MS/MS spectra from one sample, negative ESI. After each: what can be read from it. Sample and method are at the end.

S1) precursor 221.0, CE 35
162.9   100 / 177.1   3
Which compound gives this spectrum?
Composition C8H5Cl2O3-; not identified further. What was isolated is the M+2 isotope of that ion. It comes off at 38.9 min.

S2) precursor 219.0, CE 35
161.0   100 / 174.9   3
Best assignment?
Composition C8H5Cl2O3-; not identified further. Likely class: Benzene and substituted derivatives. It comes off at 38.9 min.

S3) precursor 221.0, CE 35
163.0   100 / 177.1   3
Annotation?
Composition C8H5Cl2O3-; not identified further. What was isolated is the M+2 isotope of that ion. It comes off at 39.0 min.

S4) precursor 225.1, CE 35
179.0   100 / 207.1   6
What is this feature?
Ion formula probably C7H13O8-. This scan alone may not settle the call. It comes off at 39.0 min.

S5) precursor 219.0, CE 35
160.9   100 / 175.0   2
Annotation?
Ion formula probably C8H5Cl2O3-. It comes off at 39.0 min.

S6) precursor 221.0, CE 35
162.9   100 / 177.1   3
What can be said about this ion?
Composition C8H5Cl2O3-; not identified further. What was isolated is the M+2 isotope of that ion. It comes off at 39.0 min.

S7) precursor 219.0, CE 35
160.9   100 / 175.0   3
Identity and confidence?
Ion formula probably C8H5Cl2O3-. This scan alone may not settle the call. It comes off at 38.9 min.

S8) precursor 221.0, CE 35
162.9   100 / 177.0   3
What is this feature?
Ion formula probably C8H5Cl2O3-. What was isolated is the M+2 isotope of that ion. It comes off at 39.0 min.

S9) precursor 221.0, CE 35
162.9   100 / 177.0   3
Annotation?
Tentatively 2,4-Dichlorophenoxyacetic acid, O=C(O)COc1ccc(Cl)cc1Cl (C8H6Cl2O3, [M-H]-). Likely class: Benzene and substituted derivatives. What was isolated is the M+2 isotope of that ion. It comes off at 39.0 min.

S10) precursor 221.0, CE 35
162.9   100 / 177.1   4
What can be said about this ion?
Composition C8H5Cl2O3-; not identified further. What was isolated is the M+2 isotope of that ion. It comes off at 38.9 min.

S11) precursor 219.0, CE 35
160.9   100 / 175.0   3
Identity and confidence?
Composition C8H5Cl2O3-; not identified further. This scan alone may not settle the call. It comes off at 39.0 min.

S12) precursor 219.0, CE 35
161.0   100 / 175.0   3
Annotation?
Ion formula probably C8H5Cl2O3-. It comes off at 38.9 min.

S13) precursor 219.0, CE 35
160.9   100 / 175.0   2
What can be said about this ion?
Composition C8H5Cl2O3-; not identified further. This scan alone may not settle the call. It comes off at 39.1 min.

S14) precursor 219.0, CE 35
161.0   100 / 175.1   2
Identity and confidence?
Ion formula probably C8H5Cl2O3-. It comes off at 39.0 min.

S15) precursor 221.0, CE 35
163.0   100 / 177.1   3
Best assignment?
Ion formula probably C8H5Cl2O3-. What was isolated is the M+2 isotope of that ion. It comes off at 38.9 min.

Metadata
Listed for the study as a whole: Jatropha curcas, blank sample
Mass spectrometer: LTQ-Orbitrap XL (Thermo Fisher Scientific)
This injection: isolate: KDRI2022_SE15_JC0002; organism: Jatropha curcas; tissue: fruit; dev stage: stage 2
Dataset: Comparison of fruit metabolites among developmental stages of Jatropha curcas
